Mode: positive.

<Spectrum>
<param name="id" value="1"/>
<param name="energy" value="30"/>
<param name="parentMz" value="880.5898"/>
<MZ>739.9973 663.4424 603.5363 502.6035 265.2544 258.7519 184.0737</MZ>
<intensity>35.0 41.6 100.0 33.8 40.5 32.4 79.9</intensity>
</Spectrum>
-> Best ion formula, uncertain: C45H87NO13P+. Retention 10.3 min.
Peaks: 663.4424 C31H68O12P+ | 603.5363 C42H69NO+• | 184.0737 C5H15NO4P+

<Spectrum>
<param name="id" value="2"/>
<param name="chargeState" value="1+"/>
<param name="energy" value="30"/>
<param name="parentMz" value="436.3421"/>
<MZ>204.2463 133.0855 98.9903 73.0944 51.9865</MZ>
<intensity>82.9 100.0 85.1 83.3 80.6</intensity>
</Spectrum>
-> Best ion formula, uncertain: C26H46NO4+. Much of the strong signal is not assigned to this ion. Retention 10.3 min.

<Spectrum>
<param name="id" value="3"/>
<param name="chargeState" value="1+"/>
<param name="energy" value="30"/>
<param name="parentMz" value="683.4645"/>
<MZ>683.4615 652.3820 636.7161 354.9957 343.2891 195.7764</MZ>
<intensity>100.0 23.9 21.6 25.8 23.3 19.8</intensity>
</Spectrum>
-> Composition C43H64NaO5+; not identified further. Another ion of the same compound would help confirm this. Much of the strong signal is not assigned to this ion. Retention 10.3 min.

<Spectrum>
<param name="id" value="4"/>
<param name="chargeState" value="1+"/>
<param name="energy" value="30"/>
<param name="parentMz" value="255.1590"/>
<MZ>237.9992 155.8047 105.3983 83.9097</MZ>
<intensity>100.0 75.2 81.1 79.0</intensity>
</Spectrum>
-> Best ion formula, uncertain: C14H23O4+. A better scan would help confirm this. Much of the strong signal is not assigned to this ion. The spectrum may be mixed. Retention 10.3 min.

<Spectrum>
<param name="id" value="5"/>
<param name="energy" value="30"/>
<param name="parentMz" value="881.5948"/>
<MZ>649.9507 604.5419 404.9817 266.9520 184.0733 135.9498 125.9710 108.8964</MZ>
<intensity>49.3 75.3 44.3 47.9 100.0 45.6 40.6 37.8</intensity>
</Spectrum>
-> Best ion formula, uncertain: C45H87NO13P+. What was isolated is the M+1 isotope of that ion. The spectrum may be mixed. Retention 10.3 min.

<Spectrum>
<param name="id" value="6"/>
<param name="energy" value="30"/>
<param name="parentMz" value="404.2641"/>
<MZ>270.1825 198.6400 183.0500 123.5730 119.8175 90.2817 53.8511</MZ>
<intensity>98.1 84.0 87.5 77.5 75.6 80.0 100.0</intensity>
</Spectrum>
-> Best ion formula, uncertain: C20H38NO7+. Another ion of the same compound would help confirm this. Much of the strong signal is not assigned to this ion. Retention 10.3 min.

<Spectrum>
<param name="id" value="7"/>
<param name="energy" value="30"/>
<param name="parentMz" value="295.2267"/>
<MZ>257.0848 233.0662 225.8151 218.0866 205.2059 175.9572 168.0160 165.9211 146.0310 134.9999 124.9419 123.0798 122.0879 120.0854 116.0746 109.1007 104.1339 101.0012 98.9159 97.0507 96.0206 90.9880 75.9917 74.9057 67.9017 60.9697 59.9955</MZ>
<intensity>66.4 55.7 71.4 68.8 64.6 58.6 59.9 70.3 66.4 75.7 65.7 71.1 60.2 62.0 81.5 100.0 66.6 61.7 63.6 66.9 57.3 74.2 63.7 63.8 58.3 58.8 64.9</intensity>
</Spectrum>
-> Best ion formula, uncertain: C18H31O3+. Much of the strong signal is not assigned to this ion. The spectrum may be mixed. Retention 10.3 min.

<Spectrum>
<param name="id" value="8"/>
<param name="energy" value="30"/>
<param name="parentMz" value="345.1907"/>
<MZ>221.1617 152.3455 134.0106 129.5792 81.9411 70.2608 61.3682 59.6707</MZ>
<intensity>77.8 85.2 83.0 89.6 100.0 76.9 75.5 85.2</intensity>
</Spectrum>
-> Best ion formula, uncertain: C17H29O7+. Another ion of the same compound would help confirm this. Much of the strong signal is not assigned to this ion. The spectrum may be mixed. Retention 10.3 min.

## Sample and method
Sample origin: Caenorhabditis elegans
Instrument: Thermo Orbitrap ID-X Tribrid
Genotype: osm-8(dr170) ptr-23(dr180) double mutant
Method: positive mode lipidomics, C18
Medium: NGM plates with OP50, 51 mM NaCl
Material: whole worms (day 1 adults)
Time: day 1 adult
Sample: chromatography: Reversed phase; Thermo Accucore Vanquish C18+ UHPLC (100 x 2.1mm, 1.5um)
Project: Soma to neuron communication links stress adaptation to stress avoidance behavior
